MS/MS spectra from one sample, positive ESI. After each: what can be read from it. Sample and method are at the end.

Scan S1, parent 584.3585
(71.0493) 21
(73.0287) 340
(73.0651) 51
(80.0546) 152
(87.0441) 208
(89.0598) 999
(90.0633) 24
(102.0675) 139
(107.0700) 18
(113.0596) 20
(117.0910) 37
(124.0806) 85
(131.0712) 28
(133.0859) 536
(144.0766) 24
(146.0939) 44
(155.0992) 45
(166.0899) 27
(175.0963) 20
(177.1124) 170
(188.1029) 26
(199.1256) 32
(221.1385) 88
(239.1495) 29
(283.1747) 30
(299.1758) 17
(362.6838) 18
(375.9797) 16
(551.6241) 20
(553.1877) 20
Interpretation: Low-mass fragments fit 133.0859 C6H13O3+, 89.0598 C4H9O2+, 87.0441 C4H7O2+, 73.0651 C4H9O+, 73.0287 C3H5O2+. Ranked ion formulas (unconfirmed): C34H50NO7+ (score 0.72, explains 74%). Retention 200 s.

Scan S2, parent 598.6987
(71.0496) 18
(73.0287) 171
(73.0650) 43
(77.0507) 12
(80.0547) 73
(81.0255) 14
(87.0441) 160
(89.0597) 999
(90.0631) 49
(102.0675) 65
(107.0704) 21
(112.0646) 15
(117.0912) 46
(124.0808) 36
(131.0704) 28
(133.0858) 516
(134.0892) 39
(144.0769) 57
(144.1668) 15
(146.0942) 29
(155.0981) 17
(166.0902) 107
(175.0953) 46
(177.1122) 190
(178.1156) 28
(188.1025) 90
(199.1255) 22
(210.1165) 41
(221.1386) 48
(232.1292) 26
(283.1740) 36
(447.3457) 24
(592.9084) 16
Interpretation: Low-mass fragments fit 144.0769 C5H10N3O2+, 133.0858 C6H13O3+, 89.0597 C4H9O2+, 87.0441 C4H7O2+, 73.0287 C3H5O2+. Retention 201 s.

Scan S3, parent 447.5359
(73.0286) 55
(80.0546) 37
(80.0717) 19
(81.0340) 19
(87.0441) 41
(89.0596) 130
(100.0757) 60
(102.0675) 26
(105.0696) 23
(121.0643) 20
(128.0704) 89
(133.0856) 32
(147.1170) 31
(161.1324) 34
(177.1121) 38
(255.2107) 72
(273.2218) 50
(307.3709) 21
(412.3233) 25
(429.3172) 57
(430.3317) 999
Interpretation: Low-mass fragments fit 128.0704 C6H10NO2+, 100.0757 C5H10NO+, 89.0596 C4H9O2+, 73.0286 C3H5O2+. Retention 202 s.

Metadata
The study covers: Homo sapiens, Solanum lycopersicum
Instrument: Q Exactive
Sample: material: mixture of extracts; group: mixture percent fecal 1_fecal 2_tomato_serum: 20_20_40_20; method: C18-polar chromatography, positive mode, Q Exactive; extract: 70/30 methanol/water, SPE
Study: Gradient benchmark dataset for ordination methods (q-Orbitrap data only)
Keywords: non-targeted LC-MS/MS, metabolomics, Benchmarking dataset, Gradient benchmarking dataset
